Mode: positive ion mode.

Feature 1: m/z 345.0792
+++ (above 50% of base peak): 169.0473 [C6H10NaO4+]. + (below 10%): 345.0804 [precursor] 303.0864 199.0213 169.0974 133.0860 89.0597.
-> Ion formula probably C12H18NaO10+. Collision energy 20.
Structure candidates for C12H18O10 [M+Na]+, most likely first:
CC1OC(OC2=C(O)C(C(O)CO)OC2=O)C(O)C(O)C1O: 10%
something else: 90%

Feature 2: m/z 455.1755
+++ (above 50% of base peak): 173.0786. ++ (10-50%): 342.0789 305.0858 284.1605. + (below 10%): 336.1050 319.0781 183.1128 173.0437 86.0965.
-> Fragments with one fitting formula: 86.0965 C5H12N+. Candidate ion formulas, none certain: C17H28N4NaO9+ (100% of fragment height). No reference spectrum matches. Collision energy 20.

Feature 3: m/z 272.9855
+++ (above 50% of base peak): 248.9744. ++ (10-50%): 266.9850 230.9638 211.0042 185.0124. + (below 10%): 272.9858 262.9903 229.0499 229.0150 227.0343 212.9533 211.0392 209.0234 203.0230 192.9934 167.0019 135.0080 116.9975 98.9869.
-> Reads as calcium adduct ion (CaC7H9N2O5S+). Collision energy 20.

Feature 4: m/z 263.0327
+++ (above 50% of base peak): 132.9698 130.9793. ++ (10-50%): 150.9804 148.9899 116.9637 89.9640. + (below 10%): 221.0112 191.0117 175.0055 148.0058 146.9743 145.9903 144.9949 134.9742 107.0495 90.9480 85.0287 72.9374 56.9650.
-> Reads as iron adduct ion (FeC7H15N2O5+). Collision energy 40.

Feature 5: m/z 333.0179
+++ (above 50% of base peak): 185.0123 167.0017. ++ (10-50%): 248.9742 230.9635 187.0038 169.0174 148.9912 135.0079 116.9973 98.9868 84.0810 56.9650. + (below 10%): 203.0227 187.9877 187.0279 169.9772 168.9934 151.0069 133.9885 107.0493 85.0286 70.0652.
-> Reads as calcium adduct ion (CaC8H13N4O6S+). Collision energy 50.

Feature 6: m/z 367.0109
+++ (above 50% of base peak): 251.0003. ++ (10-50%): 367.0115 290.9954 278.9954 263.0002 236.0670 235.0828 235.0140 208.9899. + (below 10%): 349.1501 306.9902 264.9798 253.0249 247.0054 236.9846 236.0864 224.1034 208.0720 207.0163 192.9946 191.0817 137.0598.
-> Candidate ion formulas, none certain: C9H12N4O8PS+ (78% of fragment height). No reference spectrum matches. Collision energy 20.

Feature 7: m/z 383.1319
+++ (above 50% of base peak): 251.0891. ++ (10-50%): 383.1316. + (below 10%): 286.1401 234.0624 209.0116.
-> Neutral losses: C5H8O4 to 251.0891. No formula scored well. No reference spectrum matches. Collision energy 20.

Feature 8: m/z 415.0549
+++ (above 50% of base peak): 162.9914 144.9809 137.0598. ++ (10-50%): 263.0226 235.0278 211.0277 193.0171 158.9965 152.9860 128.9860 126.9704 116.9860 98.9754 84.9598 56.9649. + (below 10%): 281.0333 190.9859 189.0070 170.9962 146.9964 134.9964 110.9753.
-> Reads as metal adduct ion. Collision energy 50.

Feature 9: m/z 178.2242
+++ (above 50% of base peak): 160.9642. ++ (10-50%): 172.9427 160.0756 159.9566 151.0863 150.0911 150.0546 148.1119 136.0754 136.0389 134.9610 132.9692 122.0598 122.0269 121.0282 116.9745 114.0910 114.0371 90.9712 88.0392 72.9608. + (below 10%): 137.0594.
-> No formula scored well. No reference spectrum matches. Collision energy 10.

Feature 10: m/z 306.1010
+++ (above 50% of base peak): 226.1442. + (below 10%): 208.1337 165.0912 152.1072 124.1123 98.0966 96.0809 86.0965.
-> Neutral losses: SO3 to 226.1442. Candidate ion formulas, none certain: C12H20NO6S+ (73% of fragment height). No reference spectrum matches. Collision energy 30.

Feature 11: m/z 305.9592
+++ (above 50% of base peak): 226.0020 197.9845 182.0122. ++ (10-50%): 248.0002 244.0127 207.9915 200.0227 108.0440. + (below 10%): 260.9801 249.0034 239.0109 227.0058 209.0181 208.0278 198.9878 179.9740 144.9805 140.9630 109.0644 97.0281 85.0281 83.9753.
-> Neutral losses: SO3 to 226.0020. Fragments with one fitting formula: 85.0281 C4H5O2+. No formula scored well. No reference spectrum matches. Collision energy 30.

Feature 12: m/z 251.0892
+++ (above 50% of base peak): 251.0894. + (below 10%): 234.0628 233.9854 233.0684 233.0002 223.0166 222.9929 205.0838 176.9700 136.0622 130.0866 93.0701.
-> Neutral losses: NH3 to 234.0628, CH2O2 to 205.0838. Candidate ion formulas, none certain: C9H11N6O3+ (54% of fragment height). Top candidate: [M+H]+ of C9H10N6O3. Assuming C9H11N6O3+: peaks explained: 234.0628 C9H8N5O3+, 205.0838 C8H9N6O+, 136.0622 C5H6N5+. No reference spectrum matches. Collision energy 10.

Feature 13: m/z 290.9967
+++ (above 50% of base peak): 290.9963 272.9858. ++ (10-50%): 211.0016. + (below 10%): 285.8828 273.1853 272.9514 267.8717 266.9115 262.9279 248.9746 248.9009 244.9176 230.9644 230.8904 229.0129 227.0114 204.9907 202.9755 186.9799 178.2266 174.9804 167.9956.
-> Reads as inorganic or metal-containing ion. Collision energy 10.

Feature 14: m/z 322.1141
+++ (above 50% of base peak): 143.0343 [C6H7O4+] 125.0237 [C6H5O3+]. ++ (10-50%): 183.0653 [C9H11O4+] 176.1074 [C11H14NO+] 129.0551 [C6H9O3+] 122.0272 83.0492 [C5H7O+]. + (below 10%): 316.9835 313.0228 285.0283 281.0080 280.0130 277.9985 276.0729 276.0009 258.1706 258.0612 [C10H12NO7+ (C2H8O2 lost)] 243.0181 130.0502 127.0395 [C6H7O3+] 114.0665 85.0286 [C4H5O2+].
-> Ion formula probably C12H20NO9+. This scan alone may not settle the call. Collision energy 15.
Structure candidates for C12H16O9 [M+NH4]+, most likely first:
O=C1C=C(COC2OC(CO)C(O)C(O)C2O)OCC1=O: 6%
O=c1cc(CO)occ1OC1OC(CO)C(O)C(O)C1O: 5%
something else: 89%

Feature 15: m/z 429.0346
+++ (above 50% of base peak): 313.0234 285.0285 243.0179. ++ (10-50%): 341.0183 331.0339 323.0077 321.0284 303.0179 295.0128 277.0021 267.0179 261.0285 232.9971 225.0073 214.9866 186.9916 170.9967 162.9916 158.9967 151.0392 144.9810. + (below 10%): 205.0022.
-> Reads as metal adduct ion. Collision energy 30.

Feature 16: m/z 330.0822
+++ (above 50% of base peak): 153.0738 152.0704 [C8H10NO2+]. ++ (10-50%): 154.0497 [C7H8NO3+]. + (below 10%): 330.0820 [precursor] 154.0759.
-> Ion formula probably C13H16NO9+. Collision energy 10.

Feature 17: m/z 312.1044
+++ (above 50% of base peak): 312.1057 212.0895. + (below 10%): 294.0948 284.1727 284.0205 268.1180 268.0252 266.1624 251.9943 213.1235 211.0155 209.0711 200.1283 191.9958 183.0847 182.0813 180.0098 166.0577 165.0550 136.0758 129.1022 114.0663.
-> Neutral losses: H2O to 294.0948. Candidate ion formulas, none certain: C9H18N3O9+ (33% of fragment height). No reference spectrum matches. Collision energy 20.

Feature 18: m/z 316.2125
+++ (above 50% of base peak): 122.0968 [C8H12N+]. ++ (10-50%): 106.0502 [C3H8NO3+] 105.0702 [C8H9+]. + (below 10%): 270.1275 260.0324 251.8995 227.0856 195.1232 183.1131 167.0453.
-> Likely formula C16H29NO5 ([M+H]+, ion C16H30NO5+). Collision energy 20.

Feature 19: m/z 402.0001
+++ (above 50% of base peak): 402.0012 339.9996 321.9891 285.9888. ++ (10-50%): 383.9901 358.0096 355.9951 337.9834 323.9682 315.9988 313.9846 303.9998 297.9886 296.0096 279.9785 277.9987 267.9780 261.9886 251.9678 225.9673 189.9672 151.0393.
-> Reads as metal adduct ion. Collision energy 20.

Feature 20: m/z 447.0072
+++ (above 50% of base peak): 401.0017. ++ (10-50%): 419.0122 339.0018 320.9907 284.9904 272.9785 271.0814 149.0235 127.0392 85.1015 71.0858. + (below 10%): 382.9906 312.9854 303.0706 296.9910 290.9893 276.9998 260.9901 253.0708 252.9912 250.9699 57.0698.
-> Neutral losses: CO to 419.0122, CH2O2 to 401.0017. Fragments with one fitting formula: 127.0392 C6H7O3+, 85.1015 C6H13+, 71.0858 C5H11+, 57.0698 C4H9+. No formula scored well. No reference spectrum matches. Collision energy 20.

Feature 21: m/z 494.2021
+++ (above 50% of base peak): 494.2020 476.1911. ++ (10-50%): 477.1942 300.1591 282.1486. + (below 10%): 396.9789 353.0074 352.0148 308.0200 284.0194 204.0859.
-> Neutral losses: H2O to 476.1911. No formula scored well. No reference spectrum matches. Collision energy 20.

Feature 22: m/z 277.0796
+++ (above 50% of base peak): 277.0796 [precursor]. + (below 10%): 260.0530 [C11H11NNaO5+ (NH3 lost)] 164.0374 162.0217 128.0704 [C6H10NO2+].
-> Likely formula C11H14N2O5 ([M+Na]+, ion C11H14N2NaO5+). Likely class: Carboxylic acids and derivatives. This scan alone may not settle the call. Collision energy 10.

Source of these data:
Study organism: Homo sapiens
Study: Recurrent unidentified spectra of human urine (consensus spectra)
